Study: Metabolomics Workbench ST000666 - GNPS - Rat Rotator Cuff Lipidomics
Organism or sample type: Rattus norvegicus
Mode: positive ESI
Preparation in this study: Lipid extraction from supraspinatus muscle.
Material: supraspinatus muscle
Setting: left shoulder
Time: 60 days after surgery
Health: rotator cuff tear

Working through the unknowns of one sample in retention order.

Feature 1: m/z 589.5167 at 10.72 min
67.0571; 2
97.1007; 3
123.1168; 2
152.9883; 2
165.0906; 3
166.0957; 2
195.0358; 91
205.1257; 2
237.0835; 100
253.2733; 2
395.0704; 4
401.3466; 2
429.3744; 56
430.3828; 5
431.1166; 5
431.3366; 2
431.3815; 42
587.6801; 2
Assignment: Best ion formula, uncertain: C38H69O4+.

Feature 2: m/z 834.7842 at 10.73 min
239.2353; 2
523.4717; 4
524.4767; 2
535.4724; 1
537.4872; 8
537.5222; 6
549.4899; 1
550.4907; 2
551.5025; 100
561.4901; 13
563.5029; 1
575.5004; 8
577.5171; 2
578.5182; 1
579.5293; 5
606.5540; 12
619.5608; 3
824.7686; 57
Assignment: Best ion formula, uncertain: C53H104NO5+.
Assigned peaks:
- 551.5025 C35H67O4+
- 537.5222 C35H69O3+
- 537.4872 C34H65O4+
- 523.4717 C33H63O4+

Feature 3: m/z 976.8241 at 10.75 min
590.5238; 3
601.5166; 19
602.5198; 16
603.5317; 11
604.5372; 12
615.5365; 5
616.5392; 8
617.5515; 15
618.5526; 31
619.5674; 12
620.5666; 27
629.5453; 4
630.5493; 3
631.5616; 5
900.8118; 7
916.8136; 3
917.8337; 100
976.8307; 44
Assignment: Best ion formula, uncertain: C63H110NO6+. (p = 0.74).
Assigned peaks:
- 976.8307 precursor
- 917.8337 C62H109O4+ loss of CHNO2
- 900.8118 C61H106NO3+ loss of C2H4O3
- 631.5616 C41H75O4+
- 620.5666 C39H74NO4+
- 619.5674 C40H75O4+
- 617.5515 C40H73O4+
- 615.5365 C40H71O4+
- 603.5317 C39H71O4+
- 601.5166 C39H69O4+

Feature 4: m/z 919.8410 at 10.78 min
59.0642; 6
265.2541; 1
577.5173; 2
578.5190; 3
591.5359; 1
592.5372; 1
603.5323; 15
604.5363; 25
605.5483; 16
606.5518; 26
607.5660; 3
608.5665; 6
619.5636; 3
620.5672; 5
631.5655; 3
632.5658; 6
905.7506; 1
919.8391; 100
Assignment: Best ion formula, uncertain: C58H112NO6+. The selected precursor is its M+1 isotope peak.

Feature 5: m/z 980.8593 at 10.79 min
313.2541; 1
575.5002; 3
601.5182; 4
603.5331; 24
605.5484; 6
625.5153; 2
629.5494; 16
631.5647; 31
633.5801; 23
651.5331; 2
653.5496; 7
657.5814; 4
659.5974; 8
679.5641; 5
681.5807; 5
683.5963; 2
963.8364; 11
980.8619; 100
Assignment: Best ion formula, uncertain: C63H112NO6+.

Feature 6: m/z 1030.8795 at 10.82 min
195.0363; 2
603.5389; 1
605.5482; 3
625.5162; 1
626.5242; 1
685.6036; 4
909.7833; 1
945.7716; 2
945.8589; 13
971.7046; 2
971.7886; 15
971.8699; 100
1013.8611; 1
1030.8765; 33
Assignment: Best ion formula, uncertain: C67H116NO6+. (p = 0.72).
Assigned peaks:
- 1030.8765 precursor
- 945.8589 C64H113O4+ loss of C3H3NO2

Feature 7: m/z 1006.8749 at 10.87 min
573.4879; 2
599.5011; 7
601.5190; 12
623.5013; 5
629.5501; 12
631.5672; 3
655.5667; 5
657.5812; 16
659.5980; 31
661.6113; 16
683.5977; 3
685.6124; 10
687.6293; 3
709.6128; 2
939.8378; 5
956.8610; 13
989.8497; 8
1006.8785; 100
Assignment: Ion formula C65H116NO6+; adduct and structure open. A better scan would help confirm this. (p = 0.97).
Assigned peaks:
- 1006.8785 precursor
- 989.8497 C65H113O6+ loss of NH3
- 956.8610 C61H114NO6+ loss of C4H2
- 939.8378 C61H111O6+ loss of C4H5N
- 709.6128 C47H81O4+
- 687.6293 C45H83O4+
- 685.6124 C45H81O4+
- 683.5977 C45H79O4+
- 661.6113 C43H81O4+
- 659.5980 C43H79O4+
- 657.5812 C43H77O4+
- 655.5667 C43H75O4+
- 631.5672 C41H75O4+
- 629.5501 C41H73O4+
- 623.5013 C41H67O4+
- 601.5190 C39H69O4+
- 599.5011 C39H67O4+
- 573.4879 C37H65O4+

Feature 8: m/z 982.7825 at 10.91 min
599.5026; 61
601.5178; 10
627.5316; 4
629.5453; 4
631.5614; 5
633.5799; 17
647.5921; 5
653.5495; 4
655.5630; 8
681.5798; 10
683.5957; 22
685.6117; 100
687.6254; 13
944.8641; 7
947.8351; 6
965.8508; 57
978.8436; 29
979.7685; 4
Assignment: Best ion formula, uncertain: C64H104NO6+. (p = 0.55).
Assigned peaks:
- 687.6254 C45H83O4+
- 685.6117 C45H81O4+
- 683.5957 C45H79O4+
- 681.5798 C45H77O4+
- 655.5630 C43H75O4+
- 633.5799 C41H77O4+
- 631.5614 C41H75O4+
- 627.5316 C41H71O4+
- 601.5178 C39H69O4+
- 599.5026 C39H67O4+
